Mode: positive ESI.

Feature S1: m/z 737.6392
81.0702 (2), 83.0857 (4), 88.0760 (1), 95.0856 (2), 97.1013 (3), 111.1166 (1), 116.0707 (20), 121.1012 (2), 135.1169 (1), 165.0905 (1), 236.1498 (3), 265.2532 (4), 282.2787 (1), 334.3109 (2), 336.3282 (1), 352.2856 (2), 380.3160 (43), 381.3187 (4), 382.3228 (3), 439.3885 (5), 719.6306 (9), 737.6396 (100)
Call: Precursor loses H2O to 719.6306. Candidate ion formulas, none certain: C44H85N2O6+, score 0.56. If right, neutral C44H84N2O6, [M+H]+. Assuming C44H85N2O6+: peaks explained: 719.6306 C44H83N2O5+, 439.3885 C26H51N2O3+, 380.3160 C23H42NO3+, 265.2532 C18H33O+, 116.0707 C5H10NO2+, 83.0857 C6H11+. Eluted at 658 s.

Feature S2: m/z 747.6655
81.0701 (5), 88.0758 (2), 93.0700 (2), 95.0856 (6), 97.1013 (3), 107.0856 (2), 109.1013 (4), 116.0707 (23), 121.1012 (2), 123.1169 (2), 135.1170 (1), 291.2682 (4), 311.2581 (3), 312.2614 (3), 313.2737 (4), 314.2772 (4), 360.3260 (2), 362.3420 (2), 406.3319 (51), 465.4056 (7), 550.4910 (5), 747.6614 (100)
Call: Low-mass fragments fit 116.0707 C5H10NO2+, 109.1013 C8H13+, 97.1013 C7H13+, 95.0856 C7H11+, 81.0701 C6H9+. Eluted at 662 s.

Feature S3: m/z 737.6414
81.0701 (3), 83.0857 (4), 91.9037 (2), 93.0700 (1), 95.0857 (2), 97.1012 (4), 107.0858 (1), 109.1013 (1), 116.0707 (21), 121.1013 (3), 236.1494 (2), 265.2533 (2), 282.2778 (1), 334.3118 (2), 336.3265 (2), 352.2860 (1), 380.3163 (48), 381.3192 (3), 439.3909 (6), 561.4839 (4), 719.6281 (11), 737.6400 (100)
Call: Candidate ion formulas, none certain: C44H85N2O6+, score 0.64. If right, neutral C44H84N2O6, [M+H]+. Assuming C44H85N2O6+: main product ions: 719.6281 C44H83N2O5+, 561.4839 C31H65N2O6+, 439.3909 C26H51N2O3+, 380.3163 C23H42NO3+, 116.0707 C5H10NO2+, 83.0857 C6H11+. Eluted at 655 s.

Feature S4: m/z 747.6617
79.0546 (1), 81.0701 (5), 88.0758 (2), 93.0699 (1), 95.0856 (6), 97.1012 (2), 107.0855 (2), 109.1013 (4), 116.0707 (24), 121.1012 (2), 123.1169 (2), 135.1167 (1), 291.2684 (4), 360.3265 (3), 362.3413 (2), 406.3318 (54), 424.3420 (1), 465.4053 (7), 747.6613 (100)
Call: Low-mass fragments fit 116.0707 C5H10NO2+, 109.1013 C8H13+, 95.0856 C7H11+, 81.0701 C6H9+. Candidate ion formulas, none certain: C46H87N2O5+, score 0.37. Eluted at 653 s.

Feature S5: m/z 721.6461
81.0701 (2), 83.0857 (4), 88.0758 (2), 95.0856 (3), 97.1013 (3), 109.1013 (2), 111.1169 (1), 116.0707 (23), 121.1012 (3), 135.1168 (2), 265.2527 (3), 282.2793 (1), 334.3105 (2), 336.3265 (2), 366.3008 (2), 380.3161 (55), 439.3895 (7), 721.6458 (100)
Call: Low-mass fragments fit 116.0707 C5H10NO2+, 97.1013 C7H13+, 95.0856 C7H11+, 83.0857 C6H11+. Candidate ion formulas, none certain: C44H85N2O5+, score 0.38. Eluted at 658 s.

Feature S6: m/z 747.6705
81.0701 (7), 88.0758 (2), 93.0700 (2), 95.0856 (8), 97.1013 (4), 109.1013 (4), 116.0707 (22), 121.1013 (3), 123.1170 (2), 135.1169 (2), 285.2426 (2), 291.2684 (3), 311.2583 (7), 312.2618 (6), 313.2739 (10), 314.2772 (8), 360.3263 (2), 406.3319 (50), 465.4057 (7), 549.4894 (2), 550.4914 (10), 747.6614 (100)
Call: Low-mass fragments fit 121.1013 C9H13+, 116.0707 C5H10NO2+, 109.1013 C8H13+, 97.1013 C7H13+, 95.0856 C7H11+, 81.0701 C6H9+. Eluted at 663 s.

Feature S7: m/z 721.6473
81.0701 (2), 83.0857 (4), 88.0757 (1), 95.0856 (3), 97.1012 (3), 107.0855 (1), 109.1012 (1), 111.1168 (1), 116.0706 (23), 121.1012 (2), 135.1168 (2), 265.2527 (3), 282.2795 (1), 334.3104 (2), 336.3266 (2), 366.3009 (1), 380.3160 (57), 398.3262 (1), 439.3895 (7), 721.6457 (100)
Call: Low-mass fragments fit 116.0706 C5H10NO2+, 97.1012 C7H13+, 83.0857 C6H11+. Candidate ion formulas, none certain: C44H85N2O5+, score 0.25. Eluted at 652 s.

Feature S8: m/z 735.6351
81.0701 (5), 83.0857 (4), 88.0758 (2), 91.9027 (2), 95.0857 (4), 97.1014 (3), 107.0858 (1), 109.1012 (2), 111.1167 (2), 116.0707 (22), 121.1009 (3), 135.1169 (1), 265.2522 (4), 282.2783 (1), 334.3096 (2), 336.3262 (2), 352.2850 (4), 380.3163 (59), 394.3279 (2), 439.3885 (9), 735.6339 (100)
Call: Low-mass fragments fit 116.0707 C5H10NO2+, 97.1014 C7H13+, 95.0857 C7H11+, 83.0857 C6H11+, 81.0701 C6H9+. Eluted at 662 s.

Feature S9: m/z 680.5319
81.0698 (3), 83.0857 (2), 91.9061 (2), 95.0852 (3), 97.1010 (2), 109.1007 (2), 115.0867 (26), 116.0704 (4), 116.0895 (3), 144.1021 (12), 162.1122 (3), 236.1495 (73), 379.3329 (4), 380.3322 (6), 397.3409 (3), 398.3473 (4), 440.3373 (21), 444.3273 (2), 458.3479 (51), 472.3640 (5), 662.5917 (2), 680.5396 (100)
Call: Low-mass fragments fit 144.1021 C7H14NO2+, 116.0704 C5H10NO2+, 115.0867 C5H11N2O+. Eluted at 656 s.

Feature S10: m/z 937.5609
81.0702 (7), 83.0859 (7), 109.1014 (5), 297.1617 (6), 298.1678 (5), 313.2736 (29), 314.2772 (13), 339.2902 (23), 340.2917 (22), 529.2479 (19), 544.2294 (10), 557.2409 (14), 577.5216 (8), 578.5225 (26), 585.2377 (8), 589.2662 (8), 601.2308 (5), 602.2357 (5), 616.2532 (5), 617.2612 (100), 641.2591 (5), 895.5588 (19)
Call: Low-mass fragments fit 109.1014 C8H13+, 83.0859 C6H11+, 81.0702 C6H9+. Eluted at 656 s.

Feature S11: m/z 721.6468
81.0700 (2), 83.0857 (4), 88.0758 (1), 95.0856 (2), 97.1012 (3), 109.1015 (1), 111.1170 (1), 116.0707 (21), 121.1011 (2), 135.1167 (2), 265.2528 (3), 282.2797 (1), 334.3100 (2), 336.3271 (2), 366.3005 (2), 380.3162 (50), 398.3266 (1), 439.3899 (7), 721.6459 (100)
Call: Low-mass fragments fit 116.0707 C5H10NO2+, 97.1012 C7H13+, 83.0857 C6H11+. Candidate ion formulas, none certain: C44H85N2O5+, score 0.37. Eluted at 664 s.

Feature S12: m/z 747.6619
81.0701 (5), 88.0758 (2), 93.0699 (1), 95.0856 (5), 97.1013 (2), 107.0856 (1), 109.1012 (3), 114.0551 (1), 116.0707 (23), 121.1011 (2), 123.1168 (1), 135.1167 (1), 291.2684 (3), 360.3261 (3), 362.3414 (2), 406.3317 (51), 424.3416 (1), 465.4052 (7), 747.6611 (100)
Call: Low-mass fragments fit 116.0707 C5H10NO2+, 109.1012 C8H13+, 95.0856 C7H11+, 81.0701 C6H9+. Candidate ion formulas, none certain: C46H87N2O5+, score 0.37. Eluted at 659 s.

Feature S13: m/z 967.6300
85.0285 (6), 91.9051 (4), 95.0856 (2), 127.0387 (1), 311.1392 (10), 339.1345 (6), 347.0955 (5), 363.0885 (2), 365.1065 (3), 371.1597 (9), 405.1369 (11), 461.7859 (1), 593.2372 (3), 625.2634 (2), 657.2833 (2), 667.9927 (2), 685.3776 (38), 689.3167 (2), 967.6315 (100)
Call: Low-mass fragments fit 95.0856 C7H11+, 85.0285 C4H5O2+. Eluted at 656 s.

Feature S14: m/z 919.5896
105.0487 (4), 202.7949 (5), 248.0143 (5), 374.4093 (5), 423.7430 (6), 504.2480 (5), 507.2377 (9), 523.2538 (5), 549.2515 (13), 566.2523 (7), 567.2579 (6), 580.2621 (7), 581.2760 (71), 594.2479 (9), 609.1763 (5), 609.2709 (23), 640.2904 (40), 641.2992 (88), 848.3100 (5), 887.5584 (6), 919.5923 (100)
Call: Tentative composition C56H77N4O7+. The selected precursor is its M+2 isotope peak. Eluted at 663 s.

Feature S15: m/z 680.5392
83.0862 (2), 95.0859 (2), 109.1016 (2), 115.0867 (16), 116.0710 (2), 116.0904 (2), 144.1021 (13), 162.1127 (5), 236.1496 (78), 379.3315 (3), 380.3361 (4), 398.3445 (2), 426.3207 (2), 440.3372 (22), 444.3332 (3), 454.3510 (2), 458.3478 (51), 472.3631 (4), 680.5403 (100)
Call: Low-mass fragments fit 162.1127 C7H16NO3+, 144.1021 C7H14NO2+, 115.0867 C5H11N2O+. Eluted at 659 s.

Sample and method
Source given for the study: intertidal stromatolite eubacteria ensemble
Instrument: Q Exactive
Study design: Stromatolite samples from an intertidal pool were profiled by LC-MS/MS for natural products. Four subsamples (flags) were extracted, and one bulk extract was separated into C18 flash chromatography fractions.
Preparation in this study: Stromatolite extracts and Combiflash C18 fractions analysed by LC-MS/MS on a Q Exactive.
Sample: flag: 7; material: stromatolite; setting: intertidal pool
Dataset: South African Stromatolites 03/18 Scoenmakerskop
